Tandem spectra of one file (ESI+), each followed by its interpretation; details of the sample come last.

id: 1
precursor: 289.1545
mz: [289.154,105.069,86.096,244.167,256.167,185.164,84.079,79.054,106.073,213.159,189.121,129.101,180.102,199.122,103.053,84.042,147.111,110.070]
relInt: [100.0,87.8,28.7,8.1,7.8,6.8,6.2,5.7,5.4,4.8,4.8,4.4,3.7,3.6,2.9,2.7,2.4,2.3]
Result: Best ion formula, uncertain: C16H21N2O3+. Confidence 0.76. Observed at 38 s.
Peak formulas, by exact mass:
m/z 79.054 C6H7+
m/z 86.096 C5H12N+
m/z 105.069 C8H9+
m/z 129.101 C6H13N2O+
m/z 180.102 C10H14NO2+
m/z 199.122 C13H15N2+
m/z 289.154 C16H21N2O3+ (precursor)

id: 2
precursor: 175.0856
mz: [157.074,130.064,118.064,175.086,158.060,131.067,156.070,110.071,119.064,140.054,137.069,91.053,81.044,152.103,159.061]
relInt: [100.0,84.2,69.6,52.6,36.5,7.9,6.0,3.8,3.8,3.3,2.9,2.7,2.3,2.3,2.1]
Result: Likely formula C10H10N2O ([M+H]+, ion C10H11N2O+). Confidence 0.99. Observed at 41 s.
Peak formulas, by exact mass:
m/z 118.064 C8H8N+
m/z 130.064 C9H8N+
m/z 158.060 C10H8NO+
m/z 175.086 C10H11N2O+ (precursor)
Chance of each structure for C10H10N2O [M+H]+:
2-amino-1-(1H-indol-3-yl)ethanone, NCC(=O)c1c[nH]c2ccccc12 (33%)
something else (67%)

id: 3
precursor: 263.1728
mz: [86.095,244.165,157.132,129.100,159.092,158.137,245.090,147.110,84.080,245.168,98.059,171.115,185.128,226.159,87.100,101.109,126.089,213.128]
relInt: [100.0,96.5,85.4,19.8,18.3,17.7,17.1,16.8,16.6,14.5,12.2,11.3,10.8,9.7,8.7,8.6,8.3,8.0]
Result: Low-mass fragments fit 86.095 C5H12N+, 84.080 C5H10N+. Often a marker: 86.095 (leucine or isoleucine immonium), 84.080 (lysine or pipecolate immonium); isomers are possible. Formula: undetermined. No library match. Observed at 50 s.

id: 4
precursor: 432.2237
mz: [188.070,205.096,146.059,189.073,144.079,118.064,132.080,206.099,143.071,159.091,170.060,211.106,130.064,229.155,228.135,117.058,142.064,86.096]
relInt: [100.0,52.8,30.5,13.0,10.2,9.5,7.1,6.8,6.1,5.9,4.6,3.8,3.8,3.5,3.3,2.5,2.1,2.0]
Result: Tentatively CC(C)CC(NC(=O)C(N)CC(N)=O)C(=O)NC(Cc1c[nH]c2ccccc12)C(=O)O or a related isomer (C21H29N5O5, [M+H]+). Likely class: Polypeptides. Confidence 0.52. Observed at 51 s.
Peak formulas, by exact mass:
m/z 118.064 C8H8N+
m/z 132.080 C9H10N+
m/z 143.071 C7H11O3+
m/z 144.079 C10H10N+
m/z 146.059 C9H8NO+
m/z 159.091 C10H11N2+
m/z 170.060 C11H8NO+
m/z 188.070 C11H10NO2+
m/z 205.096 C11H13N2O2+
Chance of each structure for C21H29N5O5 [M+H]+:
CC(C)CC(NC(=O)C(N)CC(N)=O)C(=O)NC(Cc1c[nH]c2ccccc12)C(=O)O (23%)
CCC(C)C(NC(=O)C(N)CC(N)=O)C(=O)NC(Cc1c[nH]c2ccccc12)C(=O)O (7%)
something else (70%)

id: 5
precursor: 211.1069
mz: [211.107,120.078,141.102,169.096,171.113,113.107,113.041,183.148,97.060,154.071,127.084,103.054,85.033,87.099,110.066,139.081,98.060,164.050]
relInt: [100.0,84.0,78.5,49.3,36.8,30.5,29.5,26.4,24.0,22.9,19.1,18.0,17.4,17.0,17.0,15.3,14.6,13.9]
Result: Likely formula C10H14N2O3 ([M+H]+, ion C10H15N2O3+). Likely class: Carboxylic acids and derivatives. This scan alone may not settle the call. Confidence 0.72. Observed at 56 s.
Peak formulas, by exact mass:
m/z 98.060 C5H8NO+
m/z 103.054 C8H7+
m/z 113.107 C6H13N2+
m/z 141.102 C7H13N2O+
m/z 169.096 C8H13N2O2+
m/z 211.107 C10H15N2O3+ (precursor)

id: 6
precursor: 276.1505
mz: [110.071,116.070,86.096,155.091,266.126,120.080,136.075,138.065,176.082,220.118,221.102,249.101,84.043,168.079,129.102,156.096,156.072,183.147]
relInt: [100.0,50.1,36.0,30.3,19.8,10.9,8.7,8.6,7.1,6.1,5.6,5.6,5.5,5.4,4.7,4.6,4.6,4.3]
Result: Low-mass fragments fit 120.080 C8H10N+, 86.096 C5H12N+. Often a marker: 86.096 (leucine or isoleucine immonium); isomers are possible. Formula: undetermined. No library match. Observed at 58 s.

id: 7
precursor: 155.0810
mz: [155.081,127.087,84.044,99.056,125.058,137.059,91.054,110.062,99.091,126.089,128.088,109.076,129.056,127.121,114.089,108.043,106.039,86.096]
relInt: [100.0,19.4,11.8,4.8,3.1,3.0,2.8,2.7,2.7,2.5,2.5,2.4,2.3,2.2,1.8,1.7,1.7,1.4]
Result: Likely formula C7H10N2O2 ([M+H]+, ion C7H11N2O2+). Confidence 0.82. Observed at 59 s.
Peak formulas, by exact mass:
m/z 84.044 C4H6NO+
m/z 99.056 C4H7N2O+
m/z 99.091 C5H11N2+
m/z 108.043 C6H6NO+
m/z 109.076 C6H9N2+
m/z 127.087 C6H11N2O+
m/z 155.081 C7H11N2O2+ (precursor)

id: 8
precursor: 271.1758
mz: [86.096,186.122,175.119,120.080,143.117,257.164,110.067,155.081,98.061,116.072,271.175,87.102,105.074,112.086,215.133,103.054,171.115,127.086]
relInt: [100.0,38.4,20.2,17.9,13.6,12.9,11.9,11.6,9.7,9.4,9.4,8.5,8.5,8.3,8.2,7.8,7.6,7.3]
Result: Low-mass fragments fit 120.080 C8H10N+, 103.054 C8H7+, 98.061 C5H8NO+, 86.096 C5H12N+. Often a marker: 120.080 (phenylalanine immonium), 86.096 (leucine or isoleucine immonium); isomers are possible. Candidate ion formulas, none certain: C12H23N4O3+ (67% of fragment height). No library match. Observed at 65 s.

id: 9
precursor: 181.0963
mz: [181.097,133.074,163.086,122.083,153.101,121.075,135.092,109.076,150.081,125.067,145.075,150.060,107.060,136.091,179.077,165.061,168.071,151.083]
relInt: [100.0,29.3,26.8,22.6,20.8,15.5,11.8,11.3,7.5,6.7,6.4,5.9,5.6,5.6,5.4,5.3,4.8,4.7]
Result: Composition C9H13N2O2+; not identified further. Confidence 0.97. Observed at 66 s.
Peak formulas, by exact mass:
m/z 107.060 C6H7N2+
m/z 109.076 C6H9N2+
m/z 121.075 C7H9N2+
m/z 122.083 C7H10N2+•
m/z 135.092 C8H11N2+
m/z 145.075 C9H9N2+
m/z 153.101 C8H13N2O+
m/z 163.086 C9H11N2O+
m/z 181.097 C9H13N2O2+ (precursor)

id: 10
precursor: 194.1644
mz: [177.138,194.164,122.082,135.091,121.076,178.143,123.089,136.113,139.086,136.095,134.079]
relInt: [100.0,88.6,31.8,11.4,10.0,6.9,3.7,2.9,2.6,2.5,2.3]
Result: Best ion formula, uncertain: C11H20N3+. This scan alone may not settle the call. Confidence 0.61. Observed at 70 s.
Peak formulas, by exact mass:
m/z 121.076 C7H9N2+
m/z 135.091 C8H11N2+
m/z 177.138 C11H17N2+
m/z 194.164 C11H20N3+ (precursor)

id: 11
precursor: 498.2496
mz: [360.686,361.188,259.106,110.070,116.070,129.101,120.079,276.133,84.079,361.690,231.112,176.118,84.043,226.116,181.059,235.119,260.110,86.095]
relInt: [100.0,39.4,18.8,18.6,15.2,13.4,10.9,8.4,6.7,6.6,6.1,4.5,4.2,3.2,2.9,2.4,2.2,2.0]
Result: Low-mass fragments fit 116.070 C5H10NO2+, 84.079 C5H10N+. Formula: undetermined. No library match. Observed at 73 s.

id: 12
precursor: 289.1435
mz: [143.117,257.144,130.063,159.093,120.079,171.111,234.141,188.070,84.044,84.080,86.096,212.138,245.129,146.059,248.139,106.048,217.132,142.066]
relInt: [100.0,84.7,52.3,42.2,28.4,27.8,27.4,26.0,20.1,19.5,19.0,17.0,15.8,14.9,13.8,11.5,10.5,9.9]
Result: Low-mass fragments fit 142.066 C10H8N+, 86.096 C5H12N+, 84.080 C5H10N+, 84.044 C4H6NO+. Often a marker: 86.096 (leucine or isoleucine immonium), 84.080 (lysine or pipecolate immonium), 84.044 (glutamate or glutamine fragment); isomers are possible. Formula: undetermined. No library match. Observed at 83 s.

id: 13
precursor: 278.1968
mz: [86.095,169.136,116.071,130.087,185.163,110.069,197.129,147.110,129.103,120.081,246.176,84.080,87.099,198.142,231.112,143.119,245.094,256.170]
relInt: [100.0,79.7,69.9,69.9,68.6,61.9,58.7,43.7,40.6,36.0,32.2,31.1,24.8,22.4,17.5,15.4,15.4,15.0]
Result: Low-mass fragments fit 143.119 C7H15N2O+, 130.087 C6H12NO2+, 116.071 C5H10NO2+, 84.080 C5H10N+. Often a marker: 84.080 (lysine or pipecolate immonium); isomers are possible. Formula: undetermined. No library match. Observed at 87 s.

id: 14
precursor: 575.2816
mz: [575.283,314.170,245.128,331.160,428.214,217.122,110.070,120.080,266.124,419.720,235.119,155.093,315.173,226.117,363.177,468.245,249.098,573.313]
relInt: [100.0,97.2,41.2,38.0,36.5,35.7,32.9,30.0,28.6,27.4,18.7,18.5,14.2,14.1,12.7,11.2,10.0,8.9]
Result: Likely NC(=O)CCC(NC(=O)C1CCCN1C(=O)C1CCCN1C(=O)C(N)Cc1ccccc1)C(=O)NC(CO)C(=O)O or a close isomer (C27H38N6O8, [M+H]+). Likely class: Polypeptides. Confidence 0.74. Observed at 88 s.
Peak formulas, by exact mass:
m/z 110.070 C5H8N3+
m/z 120.080 C8H10N+
m/z 155.093 C6H11N4O+
m/z 217.122 C14H17O2+
m/z 226.117 C10H16N3O3+
m/z 235.119 C11H15N4O2+
m/z 245.128 C14H17N2O2+
m/z 314.170 C14H24N3O5+
m/z 331.160 C13H23N4O6+
m/z 575.283 C27H39N6O8+ (precursor)
Chance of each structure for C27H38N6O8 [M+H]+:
NC(=O)CCC(NC(=O)C1CCCN1C(=O)C1CCCN1C(=O)C(N)Cc1ccccc1)C(=O)NC(CO)C(=O)O (74%)
something else (26%)

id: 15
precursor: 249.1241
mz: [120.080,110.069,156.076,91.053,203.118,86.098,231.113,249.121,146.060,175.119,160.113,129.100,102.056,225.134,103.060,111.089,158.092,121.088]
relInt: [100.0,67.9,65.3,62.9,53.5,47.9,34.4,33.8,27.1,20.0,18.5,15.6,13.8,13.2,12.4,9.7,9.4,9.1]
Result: Best ion formula, uncertain: C13H17N2O3+. Likely class: Carboxylic acids and derivatives. May be an in-source fragment. Confidence 0.84. Observed at 89 s.
Peak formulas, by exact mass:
m/z 91.053 C7H7+
m/z 120.080 C8H10N+
m/z 146.060 C9H8NO+
m/z 203.118 C12H15N2O+
m/z 231.113 C13H15N2O2+
m/z 249.121 C13H17N2O3+ (precursor)

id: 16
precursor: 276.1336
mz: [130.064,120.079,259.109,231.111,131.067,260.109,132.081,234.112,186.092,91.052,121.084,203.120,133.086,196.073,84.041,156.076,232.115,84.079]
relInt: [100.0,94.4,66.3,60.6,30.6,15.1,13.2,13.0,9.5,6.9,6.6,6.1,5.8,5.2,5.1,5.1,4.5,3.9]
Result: Likely Cyclo(S-Phe-S-Gln), NC(=O)CCC1NC(=O)C(Cc2ccccc2)NC1=O or a close isomer (C14H17N3O3, [M+H]+). Likely class: Carboxylic acids and derivatives. Confidence 0.71. Observed at 94 s.
Peak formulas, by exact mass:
m/z 120.079 C8H10N+
m/z 130.064 C9H8N+
m/z 132.081 C9H10N+
m/z 156.076 C6H10N3O2+
m/z 186.092 C12H12NO+
m/z 231.111 C13H15N2O2+
m/z 234.112 C13H16NO3+
m/z 259.109 C14H15N2O3+
Chance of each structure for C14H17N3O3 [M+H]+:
Cyclo(S-Phe-S-Gln), NC(=O)CCC1NC(=O)C(Cc2ccccc2)NC1=O (71%)
something else (29%)

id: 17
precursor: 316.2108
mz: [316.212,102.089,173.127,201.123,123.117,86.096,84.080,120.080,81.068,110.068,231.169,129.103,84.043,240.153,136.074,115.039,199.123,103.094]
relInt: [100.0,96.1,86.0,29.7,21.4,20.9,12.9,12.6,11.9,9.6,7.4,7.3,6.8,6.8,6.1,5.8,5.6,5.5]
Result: Composition C16H30NO5+; not identified further. This scan alone may not settle the call. Observed at 104 s.

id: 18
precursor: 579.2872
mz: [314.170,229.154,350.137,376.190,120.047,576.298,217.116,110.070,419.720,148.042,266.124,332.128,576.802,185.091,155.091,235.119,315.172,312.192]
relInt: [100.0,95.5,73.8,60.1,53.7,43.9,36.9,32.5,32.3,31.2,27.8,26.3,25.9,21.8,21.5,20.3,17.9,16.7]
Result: Likely formula C25H38N8O8 ([M+H]+, ion C25H39N8O8+). Confidence 0.75. Observed at 113 s.
Peak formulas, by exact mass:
m/z 110.070 C5H8N3+
m/z 185.091 C8H13N2O3+
m/z 229.154 C11H21N2O3+
m/z 350.137 C18H22O7+•

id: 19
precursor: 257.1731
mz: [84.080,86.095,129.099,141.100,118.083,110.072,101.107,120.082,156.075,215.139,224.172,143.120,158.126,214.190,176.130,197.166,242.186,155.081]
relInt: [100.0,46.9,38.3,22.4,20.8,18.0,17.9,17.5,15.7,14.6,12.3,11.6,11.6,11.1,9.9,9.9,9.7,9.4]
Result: Low-mass fragments fit 101.107 C5H13N2+, 84.080 C5H10N+. Often a marker: 84.080 (lysine or pipecolate immonium); isomers are possible. Formula: undetermined. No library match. Observed at 125 s.

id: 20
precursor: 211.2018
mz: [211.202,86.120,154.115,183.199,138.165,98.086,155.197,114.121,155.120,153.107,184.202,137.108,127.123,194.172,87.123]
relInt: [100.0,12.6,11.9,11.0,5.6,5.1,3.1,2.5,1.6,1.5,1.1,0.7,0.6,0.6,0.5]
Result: Formula: undetermined. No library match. Observed at 144 s.

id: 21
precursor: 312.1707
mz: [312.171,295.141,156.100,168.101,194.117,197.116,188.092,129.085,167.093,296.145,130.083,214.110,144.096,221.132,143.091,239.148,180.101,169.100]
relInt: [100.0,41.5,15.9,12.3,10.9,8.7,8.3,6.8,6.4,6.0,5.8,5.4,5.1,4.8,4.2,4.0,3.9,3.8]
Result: Best ion formula, uncertain: C18H22N3O2+. Confidence 0.84. Observed at 173 s.
Peak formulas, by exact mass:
m/z 167.093 C9H13NO2+•
m/z 168.101 C9H14NO2+
m/z 169.100 C13H13+
m/z 180.101 C10H14NO2+
m/z 194.117 C11H16NO2+
m/z 197.116 C9H15N3O2+•
m/z 214.110 C13H14N2O+•
m/z 221.132 C17H17+
m/z 295.141 C18H19N2O2+
m/z 312.171 C18H22N3O2+ (precursor)

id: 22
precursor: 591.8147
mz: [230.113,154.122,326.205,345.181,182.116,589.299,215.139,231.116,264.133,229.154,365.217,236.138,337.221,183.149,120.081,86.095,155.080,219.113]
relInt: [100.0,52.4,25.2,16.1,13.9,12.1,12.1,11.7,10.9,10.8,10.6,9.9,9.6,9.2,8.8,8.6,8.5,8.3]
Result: Low-mass fragments fit 120.081 C8H10N+, 86.095 C5H12N+. Formula: undetermined. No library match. Observed at 184 s.

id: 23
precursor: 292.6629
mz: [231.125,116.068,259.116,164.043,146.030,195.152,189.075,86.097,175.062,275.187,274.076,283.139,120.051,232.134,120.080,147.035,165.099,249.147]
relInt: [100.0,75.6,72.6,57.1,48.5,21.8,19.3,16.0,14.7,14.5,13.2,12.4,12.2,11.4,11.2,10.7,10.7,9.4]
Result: Low-mass fragments fit 86.097 C5H12N+. Often a marker: 86.097 (leucine or isoleucine immonium); isomers are possible. Formula: undetermined. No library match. Observed at 186 s.

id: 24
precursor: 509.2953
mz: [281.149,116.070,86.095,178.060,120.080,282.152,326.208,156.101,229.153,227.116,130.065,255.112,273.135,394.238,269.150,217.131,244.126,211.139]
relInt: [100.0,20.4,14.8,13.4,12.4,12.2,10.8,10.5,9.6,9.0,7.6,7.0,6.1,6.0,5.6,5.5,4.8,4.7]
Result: Low-mass fragments fit 130.065 C9H8N+, 120.080 C8H10N+, 116.070 C5H10NO2+. Formula: undetermined. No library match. Observed at 188 s.

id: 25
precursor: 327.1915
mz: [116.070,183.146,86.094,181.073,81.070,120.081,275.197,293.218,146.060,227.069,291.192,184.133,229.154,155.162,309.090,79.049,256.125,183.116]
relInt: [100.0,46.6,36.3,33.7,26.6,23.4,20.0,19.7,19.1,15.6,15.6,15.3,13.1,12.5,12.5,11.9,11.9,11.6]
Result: Best ion formula, uncertain: C16H27N2O5+. Observed at 189 s.

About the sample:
Source given for the study: Homo sapiens
Instrument: maXis
Method: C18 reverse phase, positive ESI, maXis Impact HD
Setting: aerobic
Medium: tryptic soy broth
Strain: Lactobacillus jensenii SJ-7A-US
Extract: SPE, 100% methanol elution
Material: culture supernatant
Dataset: HMP cultures full set
Keywords: bacteria, cultures, gut
